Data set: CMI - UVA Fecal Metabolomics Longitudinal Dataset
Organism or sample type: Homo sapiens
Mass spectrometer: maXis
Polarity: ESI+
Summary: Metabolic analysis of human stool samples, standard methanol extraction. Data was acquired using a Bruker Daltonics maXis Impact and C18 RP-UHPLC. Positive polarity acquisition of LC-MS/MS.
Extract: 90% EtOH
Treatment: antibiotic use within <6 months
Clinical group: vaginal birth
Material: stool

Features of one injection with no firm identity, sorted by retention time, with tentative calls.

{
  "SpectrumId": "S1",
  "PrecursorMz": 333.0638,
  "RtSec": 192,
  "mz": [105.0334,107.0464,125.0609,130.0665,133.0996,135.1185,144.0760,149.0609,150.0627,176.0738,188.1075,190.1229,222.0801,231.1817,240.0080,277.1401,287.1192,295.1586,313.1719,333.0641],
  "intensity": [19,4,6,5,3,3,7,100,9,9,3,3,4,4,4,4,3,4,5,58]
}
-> [M+Na]+ of C12H14N4O4S, probably Sulfadimethoxine, COc1cc(NS(=O)(=O)c2ccc(N)cc2)nc(OC)n1. This ion alone may not settle the call.
Annotated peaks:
- 333.0641 C12H14N4NaO4S+ (precursor)
- 240.0080 C8H6N3O4S+ loss of C4H8NNa
- 149.0609 C9H9O2+
- 130.0665 C9H8N+
- 125.0609 C7H9O2+
- 105.0334 C7H5O+

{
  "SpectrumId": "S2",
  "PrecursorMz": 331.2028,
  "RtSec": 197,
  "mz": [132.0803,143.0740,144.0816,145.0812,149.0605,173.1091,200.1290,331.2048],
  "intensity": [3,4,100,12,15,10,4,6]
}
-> Ion C19H27N2O3+, likely [M+H]+ of C19H26N2O3; structure open. Class: Indoles and derivatives.
Annotated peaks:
- 331.2048 C19H27N2O3+ (precursor)
- 173.1091 C11H13N2+
- 149.0605 C9H9O2+
- 144.0816 C10H10N+

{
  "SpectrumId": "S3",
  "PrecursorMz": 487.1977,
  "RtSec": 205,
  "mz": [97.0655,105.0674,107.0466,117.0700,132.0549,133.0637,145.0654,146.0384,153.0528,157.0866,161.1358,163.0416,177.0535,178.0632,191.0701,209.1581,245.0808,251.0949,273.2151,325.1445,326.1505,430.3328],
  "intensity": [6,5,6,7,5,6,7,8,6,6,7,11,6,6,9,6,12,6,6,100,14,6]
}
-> Best ion formula, uncertain: C26H31O9+.
Annotated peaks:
- 325.1445 C20H21O4+
- 245.0808 C14H13O4+
- 191.0701 C11H11O3+
- 157.0866 C8H13O3+
- 145.0654 C10H9O+
- 117.0700 C9H9+
- 97.0655 C6H9O+

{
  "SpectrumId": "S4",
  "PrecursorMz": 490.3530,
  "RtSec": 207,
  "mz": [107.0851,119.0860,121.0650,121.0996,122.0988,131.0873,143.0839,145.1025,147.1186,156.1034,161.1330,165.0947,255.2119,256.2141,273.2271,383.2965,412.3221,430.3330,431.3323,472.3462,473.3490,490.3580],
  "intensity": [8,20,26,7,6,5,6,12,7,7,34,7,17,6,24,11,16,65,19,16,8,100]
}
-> Ion C29H48NO5+, likely [M+H]+ of C29H47NO5; structure open.
Candidates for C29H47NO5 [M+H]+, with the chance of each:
- CC(=O)OC1CC(CO)CNC12OC1CC3C4CCC5CC(O)CCC5(C)C4CCC3(C)C1C2C (in silico) (0.15)
- CC(=O)OC1CCC2(C)C(CCC3C2CCC2(C)C3CC3OC4(NCC(CO)CC4O)C(C)C32)C1 (in silico) (0.03)
- other (0.82)
Annotated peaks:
- 490.3580 C29H48NO5+ (precursor)
- 473.3490 C29H47NO4+•
- 472.3462 C29H46NO4+ loss of H2O
- 430.3330 C27H44NO3+ loss of C2H4O2
- 412.3221 C27H42NO2+ loss of C2H6O3
- 383.2965 C26H39O2+
- 255.2119 C19H27+
- 161.1330 C12H17+
- 156.1034 C8H14NO2+
- 145.1025 C11H13+
- 121.0650 C8H9O+
- 119.0860 C9H11+
- 107.0851 C8H11+

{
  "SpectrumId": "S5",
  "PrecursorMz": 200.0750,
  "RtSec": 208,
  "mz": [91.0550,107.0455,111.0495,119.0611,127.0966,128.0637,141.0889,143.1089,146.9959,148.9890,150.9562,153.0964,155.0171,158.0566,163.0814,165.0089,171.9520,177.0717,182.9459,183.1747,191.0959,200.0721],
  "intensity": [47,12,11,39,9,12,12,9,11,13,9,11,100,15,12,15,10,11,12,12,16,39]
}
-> The ion is C9H14NO2S+. Much of the strong signal is not assigned to this ion.

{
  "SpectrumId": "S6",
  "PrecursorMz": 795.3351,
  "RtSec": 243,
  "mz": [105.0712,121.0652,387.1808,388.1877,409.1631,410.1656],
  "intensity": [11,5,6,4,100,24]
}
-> Best ion formula, uncertain: C44H52NaO12+.
Annotated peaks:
- 121.0652 C8H9O+
- 105.0712 C8H9+

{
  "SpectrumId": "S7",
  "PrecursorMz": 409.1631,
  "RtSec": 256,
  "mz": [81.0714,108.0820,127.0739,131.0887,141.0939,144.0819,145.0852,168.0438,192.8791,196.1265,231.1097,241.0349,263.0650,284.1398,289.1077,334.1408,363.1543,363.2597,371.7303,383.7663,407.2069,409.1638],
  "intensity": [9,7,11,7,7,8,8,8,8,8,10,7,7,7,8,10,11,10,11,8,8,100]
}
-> Best ion formula, uncertain: C22H26NaO6+. A better scan would help confirm this.

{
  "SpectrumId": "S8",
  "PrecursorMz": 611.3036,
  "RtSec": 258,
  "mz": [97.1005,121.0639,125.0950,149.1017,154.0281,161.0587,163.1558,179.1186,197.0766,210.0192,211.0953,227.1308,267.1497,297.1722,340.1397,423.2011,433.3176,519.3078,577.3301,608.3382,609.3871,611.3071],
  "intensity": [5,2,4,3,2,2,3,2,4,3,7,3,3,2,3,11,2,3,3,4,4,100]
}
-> Best ion formula, uncertain: C29H48NaO12+. This ion alone may not settle the call.
